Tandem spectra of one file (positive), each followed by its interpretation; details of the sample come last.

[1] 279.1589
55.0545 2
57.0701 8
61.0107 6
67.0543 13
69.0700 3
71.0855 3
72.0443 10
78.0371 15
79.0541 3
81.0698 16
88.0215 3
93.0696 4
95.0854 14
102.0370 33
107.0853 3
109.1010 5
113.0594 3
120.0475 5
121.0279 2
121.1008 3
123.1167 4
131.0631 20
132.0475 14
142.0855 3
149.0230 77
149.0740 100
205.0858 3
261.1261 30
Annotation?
The ion is C16H23O4+. Some main peaks are unassigned, so the spectrum may be mixed. RT 3.5 min.

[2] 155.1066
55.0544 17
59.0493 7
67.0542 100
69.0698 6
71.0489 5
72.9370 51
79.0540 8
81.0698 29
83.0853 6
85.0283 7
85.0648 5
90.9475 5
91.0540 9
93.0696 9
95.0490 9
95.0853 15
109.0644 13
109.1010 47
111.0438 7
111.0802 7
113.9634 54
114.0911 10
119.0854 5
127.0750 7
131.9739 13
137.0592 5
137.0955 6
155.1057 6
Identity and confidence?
Likely formula C9H14O2 ([M+H]+, ion C9H15O2+). RT 3.8 min.
Fragment ions: 155.1057 C9H15O2+ (precursor) | 137.0955 C9H13O+ loss of H2O | 127.0750 C7H11O2+ loss of C2H4 | 119.0854 C9H11+ loss of 2 H2O | 111.0802 C7H11O+ loss of C2H4O | 111.0438 C6H7O2+ loss of C3H8 | 109.1010 C8H13+ loss of CH2O2 | 109.0644 C7H9O+ loss of C2H6O | 95.0853 C7H11+ loss of C2H4O2 | 95.0490 C6H7O+ loss of C3H8O | 93.0696 C7H9+ loss of C2H6O2 | 91.0540 C7H7+ loss of C2H8O2 | 85.0648 C5H9O+ loss of C4H6O | 85.0283 C4H5O2+ loss of C5H10 | 83.0853 C6H11+ loss of C3H4O2 | 81.0698 C6H9+ loss of C3H6O2 | 79.0540 C6H7+ loss of C3H8O2 | 71.0489 C4H7O+ loss of C5H8O | 69.0698 C5H9+ loss of C4H6O2 | 67.0542 C5H7+ loss of C4H8O2 | 59.0493 C3H7O+ loss of C6H8O | 55.0544 C4H7+ loss of C5H8O2

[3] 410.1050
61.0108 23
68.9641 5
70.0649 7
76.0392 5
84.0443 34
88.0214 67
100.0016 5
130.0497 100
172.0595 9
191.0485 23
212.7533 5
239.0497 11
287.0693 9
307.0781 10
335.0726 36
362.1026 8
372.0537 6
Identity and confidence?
Likely formula C14H23N3O7S2 ([M+H]+, ion C14H24N3O7S2+). RT 3.6 min.
Fragment ions: 335.0726 C12H19N2O5S2+ loss of C2H5NO2 | 307.0781 C11H19N2O4S2+ loss of C3H5NO3 | 287.0693 C11H15N2O5S+ loss of C3H9NO2S | 172.0595 C7H10NO4+ | 130.0497 C5H8NO3+ | 88.0214 C3H6NS+ | 84.0443 C4H6NO+ | 76.0392 C2H6NO2+ | 70.0649 C4H8N+ | 61.0108 C2H5S+
Structure candidates for C14H23N3O7S2 [M+H]+, most likely first: CSCSCC(NC(=O)CCC(NC(C)=O)C(=O)O)C(=O)NCC(=O)O (in silico), p=0.20 | CSCSCC(NC(=O)C(CCC(=O)O)NC(C)=O)C(=O)NCC(=O)O, p=0.05 | not listed, p=0.75

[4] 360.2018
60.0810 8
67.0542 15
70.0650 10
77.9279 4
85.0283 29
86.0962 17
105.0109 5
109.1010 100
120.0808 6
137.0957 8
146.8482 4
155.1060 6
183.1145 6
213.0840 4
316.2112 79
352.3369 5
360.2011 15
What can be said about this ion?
Tentatively the lipid CAR 10:2;O3 (C17H29NO7, [M+H]+). This scan alone may not settle the call. RT 3.7 min.
Fragment ions: 360.2011 C17H30NO7+ (precursor) | 316.2112 C16H30NO5+ loss of CO2 | 155.1060 C9H15O2+ | 137.0957 C9H13O+ | 120.0808 C8H10N+ | 109.1010 C8H13+ | 86.0962 C5H12N+ | 85.0283 C4H5O2+ | 70.0650 C4H8N+ | 67.0542 C5H7+ | 60.0810 C3H10N+

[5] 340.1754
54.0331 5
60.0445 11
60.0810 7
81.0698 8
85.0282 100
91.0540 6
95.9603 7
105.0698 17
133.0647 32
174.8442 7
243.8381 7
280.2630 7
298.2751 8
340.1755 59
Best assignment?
Best ion formula, uncertain: C17H26NO6+. RT 3.8 min.
Fragment ions: 340.1755 C17H26NO6+ (precursor) | 133.0647 C9H9O+ | 105.0698 C8H9+ | 91.0540 C7H7+ | 85.0282 C4H5O2+ | 81.0698 C6H9+ | 60.0810 C3H10N+ | 60.0445 C2H6NO+ | 54.0331 C3H4N+

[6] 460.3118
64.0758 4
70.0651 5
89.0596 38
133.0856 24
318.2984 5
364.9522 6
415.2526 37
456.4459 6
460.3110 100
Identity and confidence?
Likely formula C20H42O10 ([M+NH4]+, ion C20H46NO10+). Class: Organooxygen compounds. This scan alone may not settle the call. RT 3.9 min.
Fragment ions: 460.3110 C20H46NO10+ (precursor) | 415.2526 C18H39O10+ loss of C2H7N | 133.0856 C6H13O3+ | 89.0596 C4H9O2+
Structure candidates for C20H42O10 [M+NH4]+, most likely first: PEG-10EO, CCOCCOCCOCCOCCOCCOCCOCCOCCOCCO, p=0.29 | OCCOCCOCCOCCOCCCCOCCOCCOCCOCCO, p=0.22 | not listed, p=0.49

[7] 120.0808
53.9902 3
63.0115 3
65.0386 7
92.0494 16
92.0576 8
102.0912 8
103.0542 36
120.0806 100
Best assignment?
The ion is C8H10N+. This scan alone may not settle the call. RT 3.6 min.
Fragment ions: 120.0806 C8H10N+ (precursor) | 103.0542 C8H7+ loss of NH3 | 92.0494 C6H6N+ loss of C2H4 | 65.0386 C5H5+ loss of C3H5N

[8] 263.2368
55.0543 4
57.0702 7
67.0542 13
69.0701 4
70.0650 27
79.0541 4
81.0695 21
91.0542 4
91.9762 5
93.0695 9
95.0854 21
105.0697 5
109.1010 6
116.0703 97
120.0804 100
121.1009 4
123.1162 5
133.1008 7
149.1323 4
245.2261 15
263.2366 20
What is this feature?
Mass differences fit H2O to 245.2261. Small ions: 133.1008 C10H13+, 123.1162 C9H15+, 109.1010 C8H13+, 95.0854 C7H11+, 93.0695 C7H9+, 81.0695 C6H9+, 67.0542 C5H7+, 57.0702 C4H9+. RT 3.7 min.

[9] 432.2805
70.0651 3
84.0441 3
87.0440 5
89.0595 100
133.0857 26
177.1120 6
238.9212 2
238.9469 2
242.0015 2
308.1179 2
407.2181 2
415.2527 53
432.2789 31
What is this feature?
[M+NH4]+ of C18H38O10, probably Nonaethylene glycol, OCCOCCOCCOCCOCCOCCOCCOCCOCCO. Class: Organooxygen compounds. RT 3.9 min.
Fragment ions: 432.2789 C18H42NO10+ (precursor) | 415.2527 C18H39O10+ loss of NH3 | 177.1120 C8H17O4+ | 133.0857 C6H13O3+ | 89.0595 C4H9O2+ | 87.0440 C4H7O2+
Structure candidates for C18H38O10 [M+NH4]+, most likely first: Nonaethylene glycol, OCCOCCOCCOCCOCCOCCOCCOCCOCCO, p=0.86 | not listed, p=0.14

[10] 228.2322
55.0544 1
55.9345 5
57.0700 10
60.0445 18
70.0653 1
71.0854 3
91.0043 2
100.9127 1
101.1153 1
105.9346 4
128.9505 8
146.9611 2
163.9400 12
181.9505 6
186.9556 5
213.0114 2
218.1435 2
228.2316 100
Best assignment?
[M+H]+ of C14H29NO; a weak lead is N-dodecylacetamide, CCCCCCCCCCCCNC(C)=O or something close to it. RT 3.5 min.

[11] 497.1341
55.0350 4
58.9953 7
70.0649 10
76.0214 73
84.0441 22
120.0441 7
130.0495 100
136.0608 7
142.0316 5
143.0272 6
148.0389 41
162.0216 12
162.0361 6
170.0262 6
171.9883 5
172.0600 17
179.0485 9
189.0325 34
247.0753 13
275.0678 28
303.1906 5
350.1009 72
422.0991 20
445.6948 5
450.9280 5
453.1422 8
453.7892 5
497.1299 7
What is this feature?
Likely formula C20H24N4O9S ([M+H]+, ion C20H25N4O9S+). Class: Carboxylic acids and derivatives. RT 3.9 min.
Fragment ions: 497.1299 C20H25N4O9S+ (precursor) | 453.1422 C19H25N4O7S+ loss of CO2 | 350.1009 C12H20N3O7S+ loss of C8H5NO2 | 247.0753 C17H11O2+ | 172.0600 C7H10NO4+ | 170.0262 C7H8NO2S+ | 162.0361 C9H8NS+ | 162.0216 C5H8NO3S+ | 148.0389 C8H6NO2+ | 143.0272 C5H7N2OS+ | 142.0316 C6H8NOS+ | 136.0608 C4H10NO4+ | 130.0495 C5H8NO3+ | 120.0441 C7H6NO+ | 84.0441 C4H6NO+ | 76.0214 C2H6NS+ | 70.0649 C4H8N+ | 58.9953 C2H3S+

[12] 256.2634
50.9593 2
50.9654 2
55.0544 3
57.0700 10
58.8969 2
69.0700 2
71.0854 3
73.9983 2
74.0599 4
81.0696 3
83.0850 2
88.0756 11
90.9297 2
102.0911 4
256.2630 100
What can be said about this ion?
Likely Palmitamide, CCCCCCCCCCCCCCCC(N)=O or a close isomer (C16H33NO, [M+H]+). Class: Fatty Acyls. RT 3.8 min.
Fragment ions: 256.2630 C16H34NO+ (precursor) | 102.0911 C5H12NO+ loss of C11H22 | 88.0756 C4H10NO+ loss of C12H24 | 83.0850 C6H11+ loss of C10H23NO | 81.0696 C6H9+ loss of C10H25NO | 74.0599 C3H8NO+ loss of C13H26 | 71.0854 C5H11+ loss of C11H23NO | 69.0700 C5H9+ loss of C11H25NO | 57.0700 C4H9+ loss of C12H25NO | 55.0544 C4H7+
Structure candidates for C16H33NO [M+H]+, most likely first: Palmitamide, CCCCCCCCCCCCCCCC(N)=O, p=0.84 | not listed, p=0.16

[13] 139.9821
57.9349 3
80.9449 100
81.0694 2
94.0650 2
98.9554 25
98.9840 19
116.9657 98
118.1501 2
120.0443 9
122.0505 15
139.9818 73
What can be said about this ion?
Likely inorganic or metal-containing ion. RT 3.8 min.

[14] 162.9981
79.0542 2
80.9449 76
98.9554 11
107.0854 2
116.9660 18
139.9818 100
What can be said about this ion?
Likely inorganic or metal-containing ion. RT 3.6 min.

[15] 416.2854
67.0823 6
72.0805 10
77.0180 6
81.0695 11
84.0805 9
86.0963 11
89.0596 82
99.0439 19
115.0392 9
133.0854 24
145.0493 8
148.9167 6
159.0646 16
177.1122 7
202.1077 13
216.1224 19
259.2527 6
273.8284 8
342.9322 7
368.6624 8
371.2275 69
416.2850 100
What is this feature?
Mass differences fit C2H7N to 371.2275. Small ions: 159.0646 C7H11O4+, 145.0493 C6H9O4+, 133.0854 C6H13O3+, 115.0392 C5H7O3+, 99.0439 C5H7O2+, 89.0596 C4H9O2+, 86.0963 C5H12N+, 84.0805 C5H10N+, 81.0695 C6H9+, 72.0805 C4H10N+. Possible markers: 133.0854 (polyethylene glycol unit), 89.0596 (polyethylene glycol unit). RT 3.8 min.

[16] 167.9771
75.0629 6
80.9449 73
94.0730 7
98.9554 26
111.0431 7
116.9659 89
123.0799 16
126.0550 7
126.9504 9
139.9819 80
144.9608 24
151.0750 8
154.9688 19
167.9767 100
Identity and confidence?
Likely inorganic or metal-containing ion. RT 3.7 min.

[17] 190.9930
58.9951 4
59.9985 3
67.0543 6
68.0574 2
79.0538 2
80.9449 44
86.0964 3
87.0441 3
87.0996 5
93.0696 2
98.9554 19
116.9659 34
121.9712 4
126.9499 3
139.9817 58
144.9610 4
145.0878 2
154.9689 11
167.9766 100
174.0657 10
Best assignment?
Likely inorganic or metal-containing ion. RT 3.8 min.

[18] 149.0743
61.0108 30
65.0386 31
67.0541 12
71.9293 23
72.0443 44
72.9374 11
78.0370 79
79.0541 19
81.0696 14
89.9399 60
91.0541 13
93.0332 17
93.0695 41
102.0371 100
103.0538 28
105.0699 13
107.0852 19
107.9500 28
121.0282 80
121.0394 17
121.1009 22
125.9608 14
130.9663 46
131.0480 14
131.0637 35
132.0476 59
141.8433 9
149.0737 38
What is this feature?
[M+H]+ of C5H12N2OS, probably 3-amino-N-(2-sulfanylethyl)propanamide, NCCC(=O)NCCS. RT 3.5 min.

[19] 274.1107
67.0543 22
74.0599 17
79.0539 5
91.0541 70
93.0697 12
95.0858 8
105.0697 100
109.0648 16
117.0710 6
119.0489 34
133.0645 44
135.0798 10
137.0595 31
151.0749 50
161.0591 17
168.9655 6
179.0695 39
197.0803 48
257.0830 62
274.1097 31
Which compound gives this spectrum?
Best ion formula, uncertain: C12H20NO4S+. RT 3.6 min.
Fragment ions: 274.1097 C12H20NO4S+ (precursor) | 257.0830 C12H17O4S+ loss of NH3 | 197.0803 C10H13O4+ loss of C2H7NS | 179.0695 C10H11O3+ loss of C2H9NOS | 161.0591 C10H9O2+ loss of C2H11NO2S | 151.0749 C9H11O2+ loss of C3H9NO2S | 137.0595 C8H9O2+ loss of C4H11NO2S | 135.0798 C9H11O+ loss of C3H9NO3S | 133.0645 C9H9O+ loss of C3H11NO3S | 119.0489 C8H7O+ loss of C4H13NO3S | 109.0648 C7H9O+ loss of C5H11NO3S | 105.0697 C8H9+ loss of C4H11NO4S | 95.0858 C7H11+ loss of C5H9NO4S | 93.0697 C7H9+ loss of C5H11NO4S | 91.0541 C7H7+ loss of C5H13NO4S | 79.0539 C6H7+ loss of C6H13NO4S | 67.0543 C5H7+

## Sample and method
Organism: Mus musculus
MS platform: Q Exactive
Data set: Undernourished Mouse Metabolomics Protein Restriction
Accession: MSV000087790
